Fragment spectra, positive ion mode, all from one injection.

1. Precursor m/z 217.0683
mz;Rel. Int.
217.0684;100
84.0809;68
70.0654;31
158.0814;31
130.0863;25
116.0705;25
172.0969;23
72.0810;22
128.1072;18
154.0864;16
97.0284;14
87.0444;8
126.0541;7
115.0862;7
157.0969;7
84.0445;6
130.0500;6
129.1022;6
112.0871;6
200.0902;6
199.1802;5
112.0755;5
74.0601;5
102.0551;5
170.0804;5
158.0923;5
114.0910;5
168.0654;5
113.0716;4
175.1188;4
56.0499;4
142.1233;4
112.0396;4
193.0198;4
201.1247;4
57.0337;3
Fragments with one fitting formula: 112.0755 C6H10NO+, 112.0396 C5H6NO2+, 87.0444 C4H7O2+, 84.0445 C4H6NO+, 74.0601 C3H8NO+, 70.0654 C4H8N+, 57.0337 C3H5O+, 56.0499 C3H6N+. No confident formula. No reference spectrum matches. Elutes at 19 s.

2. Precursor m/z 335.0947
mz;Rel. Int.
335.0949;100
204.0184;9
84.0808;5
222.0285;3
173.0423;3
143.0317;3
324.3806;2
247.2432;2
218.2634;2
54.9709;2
Mass differences fit C6H10O5 to 173.0423. Fragments with one fitting formula: 84.0808 C5H10N+. No confident formula. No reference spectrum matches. Elutes at 19 s.

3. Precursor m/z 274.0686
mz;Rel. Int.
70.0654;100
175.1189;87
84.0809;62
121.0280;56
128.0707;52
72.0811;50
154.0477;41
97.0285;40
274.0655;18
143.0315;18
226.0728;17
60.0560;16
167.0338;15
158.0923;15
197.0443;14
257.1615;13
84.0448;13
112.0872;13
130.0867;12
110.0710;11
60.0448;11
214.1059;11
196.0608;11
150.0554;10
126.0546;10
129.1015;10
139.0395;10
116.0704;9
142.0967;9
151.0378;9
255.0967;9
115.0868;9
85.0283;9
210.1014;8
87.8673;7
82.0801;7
Fragments with one fitting formula: 158.0923 C6H12N3O2+, 139.0395 C7H7O3+, 130.0867 C6H12NO2+, 128.0707 C6H10NO2+, 126.0546 C6H8NO2+, 116.0704 C5H10NO2+, 115.0868 C5H11N2O+, 110.0710 C5H8N3+, 97.0285 C5H5O2+, 85.0283 C4H5O2+, 84.0809 C5H10N+, 84.0448 C4H6NO+, 72.0811 C4H10N+, 70.0654 C4H8N+, 60.0448 C2H6NO+. No confident formula. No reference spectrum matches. Elutes at 20 s.

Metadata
Species: Rattus norvegicus
MS platform: Q Exactive
Sample: extract: 50% MeOH; setting: site NY; material: cecum; method: C18 reverse phase, positive mode, Q Exactive
Study: CMI - SEED - Cecum Metabolomics
MassIVE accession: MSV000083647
